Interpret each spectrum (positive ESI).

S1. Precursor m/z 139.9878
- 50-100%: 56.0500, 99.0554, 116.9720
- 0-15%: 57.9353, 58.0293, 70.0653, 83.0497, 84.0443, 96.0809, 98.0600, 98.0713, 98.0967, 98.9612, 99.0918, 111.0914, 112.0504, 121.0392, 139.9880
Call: Likely inorganic or metal-containing ion. A better scan would help confirm this. (p = 0.78). Eluted at 6.2 min.

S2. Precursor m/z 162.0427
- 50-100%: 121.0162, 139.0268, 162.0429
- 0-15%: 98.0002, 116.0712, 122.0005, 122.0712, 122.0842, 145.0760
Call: Probably not a sample metabolite as such: calcium adduct ion, CaC2H10N4O2+. (p = 0.67). Eluted at 5.9 min.

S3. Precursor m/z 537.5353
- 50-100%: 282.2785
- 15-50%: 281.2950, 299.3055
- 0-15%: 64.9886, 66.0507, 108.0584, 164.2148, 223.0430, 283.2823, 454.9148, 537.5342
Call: Tentatively N-[2-(hexadecanoylamino)ethyl]hexadecanamide, CCCCCCCCCCCCCCCC(=O)NCCNC(=O)CCCCCCCCCCCCCCC or a related isomer (C34H68N2O2, [M+H]+). (p = 0.68). Eluted at 6.2 min.
Ranked candidates for C34H68N2O2 [M+H]+: N-[2-(hexadecanoylamino)ethyl]hexadecanamide, CCCCCCCCCCCCCCCC(=O)NCCNC(=O)CCCCCCCCCCCCCCC 0.68; not listed 0.32
Annotated peaks: 537.5342: C34H69N2O2+ precursor; 299.3055: C18H39N2O+; 282.2785: C18H36NO+; 281.2950: C18H37N2+

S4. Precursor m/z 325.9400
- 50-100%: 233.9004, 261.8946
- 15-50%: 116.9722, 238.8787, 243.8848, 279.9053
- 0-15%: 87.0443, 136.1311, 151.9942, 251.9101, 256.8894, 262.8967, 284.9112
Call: Likely inorganic or metal-containing ion. (p = 0.80). Eluted at 6.2 min.

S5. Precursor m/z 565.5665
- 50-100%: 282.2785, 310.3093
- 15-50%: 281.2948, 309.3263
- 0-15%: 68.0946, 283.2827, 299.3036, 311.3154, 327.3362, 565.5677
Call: Likely N-[2-(hexadecanoylamino)ethyl]octadecanamide, CCCCCCCCCCCCCCCCCC(=O)NCCNC(=O)CCCCCCCCCCCCCCC or a close isomer (C36H72N2O2, [M+H]+). (p = 0.73). Eluted at 6.1 min.
Ranked candidates for C36H72N2O2 [M+H]+: N-[2-(hexadecanoylamino)ethyl]octadecanamide, CCCCCCCCCCCCCCCCCC(=O)NCCNC(=O)CCCCCCCCCCCCCCC 0.73; not listed 0.27
Annotated peaks: 565.5677: C36H73N2O2+ precursor; 327.3362: C20H43N2O+; 310.3093: C20H40NO+; 309.3263: C20H41N2+; 282.2785: C18H36NO+; 281.2948: C18H37N2+

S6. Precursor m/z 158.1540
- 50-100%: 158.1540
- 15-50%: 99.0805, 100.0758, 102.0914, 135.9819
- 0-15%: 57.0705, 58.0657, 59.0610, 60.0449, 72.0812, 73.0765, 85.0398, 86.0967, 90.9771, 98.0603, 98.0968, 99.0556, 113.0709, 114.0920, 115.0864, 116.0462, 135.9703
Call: Likely formula C9H19NO ([M+H]+, ion C9H20NO+). (p = 0.71). Eluted at 6.0 min.
Ranked candidates: 4-(tert-butylamino)pentan-2-one, CC(=O)CC(C)NC(C)(C)C as [M+H]+ 0.05; trimethyl-(4-methyl-2-oxopentyl)azanium, CC(C)CC(=O)C[N+](C)(C)C as [M]+ 0.05; not listed 0.90
Annotated peaks: 158.1540: C9H20NO+ precursor; 114.0920: C6H12NO+; 102.0914: C5H12NO+; 100.0758: C5H10NO+; 99.0805: C6H11O+; 98.0968: C6H12N+; 86.0967: C5H12N+; 72.0812: C4H10N+; 60.0449: C2H6NO+; 58.0657: C3H8N+; 57.0705: C4H9+

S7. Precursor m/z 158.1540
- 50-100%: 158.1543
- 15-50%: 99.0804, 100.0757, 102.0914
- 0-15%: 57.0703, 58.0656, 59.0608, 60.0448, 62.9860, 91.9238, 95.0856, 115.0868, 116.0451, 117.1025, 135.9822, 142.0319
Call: Likely formula C9H19NO ([M+H]+, ion C9H20NO+). (p = 0.90). Eluted at 6.1 min.
Ranked candidates for C9H19NO [M+H]+: N,N-dibutylformamide, CCCCN(C=O)CCCC 0.08; N-heptylacetamide, CCCCCCCNC(C)=O 0.05; 3-methyl-N-propylpentanamide, CCCNC(=O)CC(C)CC 0.05; not listed 0.82
Annotated peaks: 158.1543: C9H20NO+ precursor; 102.0914: C5H12NO+; 100.0757: C5H10NO+; 99.0804: C6H11O+; 95.0856: C7H11+; 60.0448: C2H6NO+; 58.0656: C3H8N+; 57.0703: C4H9+

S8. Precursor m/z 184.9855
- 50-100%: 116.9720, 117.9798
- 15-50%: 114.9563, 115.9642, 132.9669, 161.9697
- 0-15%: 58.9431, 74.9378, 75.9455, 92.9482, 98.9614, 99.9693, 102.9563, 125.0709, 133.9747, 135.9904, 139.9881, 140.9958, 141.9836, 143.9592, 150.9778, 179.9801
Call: Likely inorganic or metal-containing ion. (p = 0.80). Eluted at 6.2 min.

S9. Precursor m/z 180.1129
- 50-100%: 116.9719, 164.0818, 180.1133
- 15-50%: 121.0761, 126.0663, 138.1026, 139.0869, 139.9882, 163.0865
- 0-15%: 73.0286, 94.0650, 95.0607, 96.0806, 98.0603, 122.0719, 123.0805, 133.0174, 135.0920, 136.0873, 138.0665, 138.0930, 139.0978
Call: Ion formula probably C9H14N3O+. (p = 0.81). Eluted at 6.1 min.
Annotated peaks: 180.1133: C9H14N3O+ precursor; 164.0818: C8H10N3O+; 163.0865: C9H11N2O+; 139.0869: C7H11N2O+; 138.1026: C7H12N3+; 138.0665: C6H8N3O+; 136.0873: C7H10N3+; 135.0920: C8H11N2+; 126.0663: C5H8N3O+; 122.0719: C6H8N3+; 121.0761: C7H9N2+; 98.0603: C5H8NO+; 96.0806: C6H10N+; 95.0607: C5H7N2+; 94.0650: C6H8N+

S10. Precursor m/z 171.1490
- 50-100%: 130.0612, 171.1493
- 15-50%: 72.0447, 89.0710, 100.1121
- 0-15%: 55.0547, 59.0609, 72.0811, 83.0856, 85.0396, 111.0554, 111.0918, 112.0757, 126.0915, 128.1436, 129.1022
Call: Likely formula C9H18N2O ([M+H]+, ion C9H19N2O+). (p = 0.92). Eluted at 5.9 min.
Annotated peaks: 171.1493: C9H19N2O+ precursor; 112.0757: C6H10NO+; 100.1121: C6H14N+; 89.0710: C3H9N2O+; 83.0856: C6H11+; 72.0447: C3H6NO+

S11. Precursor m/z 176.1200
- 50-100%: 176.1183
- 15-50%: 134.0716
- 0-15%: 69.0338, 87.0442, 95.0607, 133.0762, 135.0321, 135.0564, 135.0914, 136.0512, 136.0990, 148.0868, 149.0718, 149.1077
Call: Ion formula probably C10H14N3+. (p = 0.90). Eluted at 6.0 min.
Annotated peaks: 176.1183: C10H14N3+ precursor; 149.1077: C9H13N2+; 148.0868: C8H10N3+; 136.0990: C8H12N2+•; 135.0914: C8H11N2+; 134.0716: C7H8N3+; 133.0762: C8H9N2+; 95.0607: C5H7N2+

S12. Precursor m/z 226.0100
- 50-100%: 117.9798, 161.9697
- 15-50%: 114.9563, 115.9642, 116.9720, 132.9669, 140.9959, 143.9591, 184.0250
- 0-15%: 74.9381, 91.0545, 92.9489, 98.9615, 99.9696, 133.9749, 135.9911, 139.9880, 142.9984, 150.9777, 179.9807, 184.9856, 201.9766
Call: Likely inorganic or metal-containing ion. (p = 0.80). Eluted at 6.2 min.

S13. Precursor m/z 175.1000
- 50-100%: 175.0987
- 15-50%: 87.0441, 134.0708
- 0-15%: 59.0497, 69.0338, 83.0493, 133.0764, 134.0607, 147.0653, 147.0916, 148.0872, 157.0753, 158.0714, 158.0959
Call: Low-mass fragments fit 158.0959 C11H12N+, 133.0764 C8H9N2+. Eluted at 6.0 min.

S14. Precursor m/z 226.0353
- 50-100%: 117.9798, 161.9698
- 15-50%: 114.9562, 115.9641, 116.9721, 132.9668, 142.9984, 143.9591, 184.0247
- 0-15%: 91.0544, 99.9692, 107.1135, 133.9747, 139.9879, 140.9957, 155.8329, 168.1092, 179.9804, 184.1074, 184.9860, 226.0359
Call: Likely inorganic or metal-containing ion. (p = 0.80). Eluted at 6.2 min.

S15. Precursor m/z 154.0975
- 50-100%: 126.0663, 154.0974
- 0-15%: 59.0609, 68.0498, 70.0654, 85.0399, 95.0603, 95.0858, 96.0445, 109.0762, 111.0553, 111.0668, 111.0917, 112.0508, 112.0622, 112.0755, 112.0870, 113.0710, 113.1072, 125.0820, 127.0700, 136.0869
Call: Likely formula C7H11N3O ([M+H]+, ion C7H12N3O+). (p = 0.84). Eluted at 6.0 min.
Ranked candidates for C7H11N3O [M+H]+: N-Acetylhistamine, CC(=O)NCCc1c[nH]cn1 0.23; not listed 0.77
Annotated peaks: 154.0974: C7H12N3O+ precursor; 126.0663: C5H8N3O+; 113.0710: C5H9N2O+; 112.0870: C5H10N3+; 112.0755: C6H10NO+; 112.0508: C4H6N3O+; 111.0917: C6H11N2+; 111.0553: C5H7N2O+; 70.0654: C4H8N+; 59.0609: C2H7N2+

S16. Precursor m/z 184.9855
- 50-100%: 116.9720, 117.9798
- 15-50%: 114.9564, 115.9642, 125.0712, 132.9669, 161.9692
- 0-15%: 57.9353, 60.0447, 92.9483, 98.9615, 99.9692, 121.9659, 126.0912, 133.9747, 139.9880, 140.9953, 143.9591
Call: Likely inorganic or metal-containing ion. (p = 0.80). Eluted at 6.0 min.

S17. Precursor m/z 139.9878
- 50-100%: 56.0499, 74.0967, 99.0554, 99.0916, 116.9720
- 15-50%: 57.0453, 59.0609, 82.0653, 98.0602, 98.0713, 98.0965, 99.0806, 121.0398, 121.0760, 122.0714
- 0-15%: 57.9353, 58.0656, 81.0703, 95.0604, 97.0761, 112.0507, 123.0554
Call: Unassigned. Eluted at 6.0 min.

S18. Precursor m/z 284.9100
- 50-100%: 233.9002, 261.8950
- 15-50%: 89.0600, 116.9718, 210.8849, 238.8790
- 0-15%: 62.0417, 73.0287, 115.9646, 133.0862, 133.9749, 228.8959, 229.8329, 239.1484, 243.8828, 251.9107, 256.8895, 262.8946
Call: Likely inorganic or metal-containing ion. (p = 0.80). Eluted at 6.2 min.

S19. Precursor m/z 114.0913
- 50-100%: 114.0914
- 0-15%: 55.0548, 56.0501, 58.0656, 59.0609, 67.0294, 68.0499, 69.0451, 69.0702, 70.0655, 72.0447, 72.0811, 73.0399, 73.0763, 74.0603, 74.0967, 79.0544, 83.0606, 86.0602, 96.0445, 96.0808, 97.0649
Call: Likely formula C6H11NO ([M+H]+, ion C6H12NO+). (p = 0.77). Eluted at 6.0 min.
Ranked candidates for C6H11NO [M+H]+: Caprolactam, OC1=NCCCCC1 0.22; 3-iminohexan-2-one, CCCC(=N)C(C)=O 0.07; 4-iminohexan-2-one, CCC(=N)CC(C)=O 0.04; not listed 0.67
Annotated peaks: 114.0914: C6H12NO+ precursor; 97.0649: C6H9O+; 96.0808: C6H10N+; 86.0602: C4H8NO+; 79.0544: C6H7+; 74.0603: C3H8NO+; 72.0811: C4H10N+; 72.0447: C3H6NO+; 70.0655: C4H8N+; 69.0702: C5H9+; 68.0499: C4H6N+; 58.0656: C3H8N+; 56.0501: C3H6N+; 55.0548: C4H7+

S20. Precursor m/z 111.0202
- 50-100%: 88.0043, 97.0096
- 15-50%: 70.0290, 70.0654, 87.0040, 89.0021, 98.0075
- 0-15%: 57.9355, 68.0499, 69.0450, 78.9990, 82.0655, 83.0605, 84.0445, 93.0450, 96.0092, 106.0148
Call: Unknown. Eluted at 6.2 min.

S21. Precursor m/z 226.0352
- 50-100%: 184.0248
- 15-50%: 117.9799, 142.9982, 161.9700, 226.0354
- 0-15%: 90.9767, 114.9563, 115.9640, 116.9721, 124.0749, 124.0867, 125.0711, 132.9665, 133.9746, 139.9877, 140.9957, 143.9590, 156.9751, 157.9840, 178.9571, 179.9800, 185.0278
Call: Likely inorganic or metal-containing ion. A better scan would help confirm this. (p = 0.78). Eluted at 5.9 min.

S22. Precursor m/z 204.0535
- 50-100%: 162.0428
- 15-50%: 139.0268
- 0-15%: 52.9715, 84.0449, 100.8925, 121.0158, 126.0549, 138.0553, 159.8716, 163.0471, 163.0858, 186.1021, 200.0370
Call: Likely formula C8H11N3O ([M+K]+, ion C8H11KN3O+). Another ion of the same compound would help confirm this. (p = 0.87). Eluted at 6.1 min.
Annotated peaks: 162.0428: C6H9KN3+; 139.0268: C4H8KN2O+; 121.0158: C4H6KN2+

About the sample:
Source given for the study: environmental samples
MS platform: Q Exactive
Study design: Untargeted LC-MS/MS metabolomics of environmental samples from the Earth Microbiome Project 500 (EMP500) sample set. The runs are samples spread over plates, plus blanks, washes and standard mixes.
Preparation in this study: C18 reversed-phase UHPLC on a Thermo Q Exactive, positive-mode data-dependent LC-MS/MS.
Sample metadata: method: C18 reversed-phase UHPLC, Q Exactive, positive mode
Data set: EMP 500 Metabolomics
Keywords: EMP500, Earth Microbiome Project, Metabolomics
